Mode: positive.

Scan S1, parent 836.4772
- 451.3192, 5 = C30H43O3+
- 350.1432, 17 = C14H24NO9+
- 222.0969, 9 = C8H16NO6+
- 204.0863, 100 = C8H14NO5+
- 186.0759, 11 = C8H12NO4+
- 168.0652, 11 = C8H10NO3+
- 138.0545, 10 = C7H8NO2+
- 126.0548, 36 = C6H8NO2+
- 84.0449, 5 = C4H6NO+
- 75.0446, 6 = C3H7O2+
Assignment: C44H70NO14+; most likely C44H69NO14 as [M+H]+. No structure assigned. Observed at 326 s.

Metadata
Sample origin: Albizia julibrissin
Instrument: Orbitrap Fusion
Sample metadata: setting: botanical garden, adult live plants; material: stem
Title: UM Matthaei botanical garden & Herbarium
